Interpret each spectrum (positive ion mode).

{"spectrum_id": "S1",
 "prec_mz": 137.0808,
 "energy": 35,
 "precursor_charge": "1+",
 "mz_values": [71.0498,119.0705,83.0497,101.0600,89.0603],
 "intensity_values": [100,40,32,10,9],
 "label": ["C4H7O+ (CH6O3 lost)","C5H11O3+ (H2O lost)","C5H7O+ (3 H2O lost)","C5H9O2+ (2 H2O lost)","C4H9O2+ (CH4O2 lost)"]}
Call: [M+H]+ of C5H12O4, probably Pentaerythritol, OCC(CO)(CO)CO. Class: Organooxygen compounds. tR 4.6 min.
Ranked candidates for C5H12O4 [M+H]+: Pentaerythritol, OCC(CO)(CO)CO, p=73%; 2-Methylerythritol, CC(O)(CO)C(O)CO, p=4%; not listed, p=23%

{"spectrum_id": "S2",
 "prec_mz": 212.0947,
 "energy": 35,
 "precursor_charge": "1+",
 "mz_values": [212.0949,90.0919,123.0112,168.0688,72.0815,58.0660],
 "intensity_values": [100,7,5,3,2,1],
 "label": ["C7H18NO4S+ precursor","C4H12NO+ (C3H6O3S lost)","C3H7O3S+ (C4H11NO lost)","C5H14NO3S+ (C2H4O lost)","C4H10N+ (C3H8O4S lost)","C3H8N+ (C4H10O4S lost)"]}
Call: The ion is C7H18NO4S+. tR 3.2 min.
Ranked candidates for C7H17NO4S [M+H]+: C[N+](C)(CCO)CCCS(=O)(=O)[O-], p=30%; not listed, p=70%

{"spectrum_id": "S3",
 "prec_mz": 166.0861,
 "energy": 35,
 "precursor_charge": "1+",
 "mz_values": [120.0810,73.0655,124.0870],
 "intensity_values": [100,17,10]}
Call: Neutral losses: CH2O2 to 120.0810. Fragments with one fitting formula: 120.0810 C8H10N+, 73.0655 C4H9O+. tR 4.8 min.

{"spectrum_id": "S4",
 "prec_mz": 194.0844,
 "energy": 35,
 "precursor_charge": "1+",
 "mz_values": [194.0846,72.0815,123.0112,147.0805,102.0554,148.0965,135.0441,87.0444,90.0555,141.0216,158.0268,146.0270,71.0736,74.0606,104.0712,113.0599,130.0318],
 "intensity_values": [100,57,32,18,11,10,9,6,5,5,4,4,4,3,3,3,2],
 "label": ["C7H16NO3S+ precursor","C4H10N+ (C3H6O3S lost)","C3H7O3S+ (C4H9N lost)","","C4H8NO2+ (C3H8OS lost)","C6H14NO3+ (CH2S lost)","","C4H7O2+ (C3H9NOS lost)","C3H8NO2+ (C4H8OS lost)","","","C5H8NO2S+ (C2H8O lost)","","C3H8NO+ (C4H8O2S lost)","C4H10NO2+ (C3H6OS lost)","C6H9O2+ (CH7NOS lost)","C5H8NOS+ (C2H8O2 lost)"]}
Call: Tentative composition C7H16NO3S+. tR 5.6 min.

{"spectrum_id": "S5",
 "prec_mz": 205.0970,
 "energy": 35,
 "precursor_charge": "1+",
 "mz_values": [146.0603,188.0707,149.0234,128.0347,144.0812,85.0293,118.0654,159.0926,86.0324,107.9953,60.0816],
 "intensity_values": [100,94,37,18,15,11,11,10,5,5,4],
 "label": ["C9H8NO+ (C2H5NO lost)","C11H10NO2+ (NH3 lost)","","","C10H10N+ (CH3NO2 lost)","C4H5O2+ (C7H8N2 lost)","C8H8N+ (C3H5NO2 lost)","C10H11N2+ tryptophan immonium","","",""]}
Call: [M+H]+ of C11H12N2O2, probably Tryptophan, NC(Cc1c[nH]c2ccccc12)C(=O)O. tR 5.6 min.
Ranked candidates for C11H12N2O2 [M+H]+: Tryptophan, NC(Cc1c[nH]c2ccccc12)C(=O)O, p=80%; not listed, p=20%

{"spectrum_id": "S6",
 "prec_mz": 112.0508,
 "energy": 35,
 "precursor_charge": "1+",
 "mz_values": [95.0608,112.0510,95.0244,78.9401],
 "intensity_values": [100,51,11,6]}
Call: The ion is C4H6N3O+. A better scan would help confirm this. Much of the strong signal is not assigned to this ion. The spectrum may be mixed. tR 3.6 min.

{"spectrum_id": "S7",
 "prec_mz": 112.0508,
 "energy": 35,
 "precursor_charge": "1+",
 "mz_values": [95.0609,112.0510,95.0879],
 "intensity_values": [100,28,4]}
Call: The ion is C4H6N3O+. A better scan would help confirm this. Much of the strong signal is not assigned to this ion. The spectrum may be mixed. tR 4.0 min.

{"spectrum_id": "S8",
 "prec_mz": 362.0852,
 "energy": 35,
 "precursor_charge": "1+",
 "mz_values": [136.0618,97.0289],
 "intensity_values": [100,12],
 "label": ["C5H6N5+","C5H5O2+"]}
Call: Tentatively COP(=O)(O)OCC1OC(n2cnc3c(N)ncnc32)C(O)C1O (C11H16N5O7P, [M+H]+). Class: Purine nucleotides. tR 4.4 min.
Ranked candidates for C11H16N5O7P [M+H]+: COP(=O)(O)OCC1OC(n2cnc3c(N)ncnc32)C(O)C1O, p=69%; not listed, p=31%

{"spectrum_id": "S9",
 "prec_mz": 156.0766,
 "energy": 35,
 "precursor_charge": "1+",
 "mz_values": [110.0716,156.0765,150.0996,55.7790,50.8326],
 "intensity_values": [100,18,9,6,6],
 "label": ["C5H8N3+ (CH2O2 lost)","C6H10N3O2+ precursor","","",""]}
Call: C6H10N3O2+; most likely C6H9N3O2 as [M+H]+. No structure assigned. A better scan would help confirm this. tR 5.3 min.
Ranked candidates for C6H9N3O2 [M+H]+: histidine, NC(Cc1c[nH]cn1)C(=O)O, p=31%; 3-Imidazolyl-alanine, NC(Cc1ncc[nH]1)C(=O)O, p=8%; Cc1ncc(N)n1CC(=O)O (in silico), p=4%; not listed, p=57%

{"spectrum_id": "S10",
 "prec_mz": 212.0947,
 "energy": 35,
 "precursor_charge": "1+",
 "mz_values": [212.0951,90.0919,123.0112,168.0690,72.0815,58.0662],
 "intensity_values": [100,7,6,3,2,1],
 "label": ["C7H18NO4S+ precursor","C4H12NO+ (C3H6O3S lost)","C3H7O3S+ (C4H11NO lost)","C5H14NO3S+ (C2H4O lost)","C4H10N+ (C3H8O4S lost)","C3H8N+ (C4H10O4S lost)"]}
Call: The ion is C7H18NO4S+. tR 4.5 min.
Ranked candidates for C7H17NO4S [M+H]+: C[N+](C)(CCO)CCCS(=O)(=O)[O-], p=30%; not listed, p=70%

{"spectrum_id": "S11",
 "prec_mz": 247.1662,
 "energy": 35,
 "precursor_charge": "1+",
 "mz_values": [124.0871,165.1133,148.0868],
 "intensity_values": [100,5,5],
 "label": ["C6H10N3+ (C6H9N3 lost)","C8H13N4+ (C4H6N2 lost)","C8H10N3+ (C4H9N3 lost)"]}
Call: Tentative composition C12H19N6+. tR 3.8 min.

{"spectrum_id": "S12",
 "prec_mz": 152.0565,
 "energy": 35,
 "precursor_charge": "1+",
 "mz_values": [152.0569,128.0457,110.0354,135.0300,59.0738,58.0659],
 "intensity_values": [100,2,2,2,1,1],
 "label": ["C5H6N5O+ precursor","","C4H4N3O+ (CH2N2 lost)","C5H3N4O+ (NH3 lost)","",""]}
Call: The ion is C5H6N5O+. tR 5.7 min.

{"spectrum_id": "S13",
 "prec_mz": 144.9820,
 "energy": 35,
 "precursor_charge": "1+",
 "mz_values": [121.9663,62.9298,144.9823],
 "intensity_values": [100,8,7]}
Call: Reads as inorganic or metal-containing ion. A better scan would help confirm this. tR 3.2 min.

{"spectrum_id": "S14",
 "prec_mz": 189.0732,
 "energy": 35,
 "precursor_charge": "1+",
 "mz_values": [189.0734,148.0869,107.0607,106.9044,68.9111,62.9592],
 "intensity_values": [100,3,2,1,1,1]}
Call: The ion is C6H14NaO5+. Another ion of the same compound would help confirm this. tR 4.1 min.

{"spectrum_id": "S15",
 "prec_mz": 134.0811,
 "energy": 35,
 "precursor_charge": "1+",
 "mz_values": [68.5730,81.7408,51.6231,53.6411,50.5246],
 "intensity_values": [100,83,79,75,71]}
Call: The ion is C5H12NO3+. A better scan would help confirm this. Much of the strong signal is not assigned to this ion. tR 3.2 min.

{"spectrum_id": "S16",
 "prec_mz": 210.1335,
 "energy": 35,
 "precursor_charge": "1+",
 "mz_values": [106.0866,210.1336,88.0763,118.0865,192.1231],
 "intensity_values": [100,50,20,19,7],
 "label": ["C4H12NO2+ (C4H8O3 lost)","C8H20NO5+ precursor","C4H10NO+ (C4H10O4 lost)","C5H12NO2+ (C3H8O3 lost)","C8H18NO4+ (H2O lost)"]}
Call: [M+H]+ of C8H19NO5, probably bis-tris, OCCN(CCO)C(CO)(CO)CO. tR 4.0 min.
Ranked candidates for C8H19NO5 [M+H]+: bis-tris, OCCN(CCO)C(CO)(CO)CO, p=87%; not listed, p=13%

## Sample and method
Organism: Mus musculus
MS platform: Thermo Q Exactive Orbitrap
Sample: time: embryonic day 10; health: normal pregnancy (euglycemic); genotype: wild type dam; material: fetal brain; treatment: 13C-glucose infusion of dam for 3 hours; chromatography: HILIC; SeQuant ZIC-HILIC (150 x 2.1mm,5um)
Data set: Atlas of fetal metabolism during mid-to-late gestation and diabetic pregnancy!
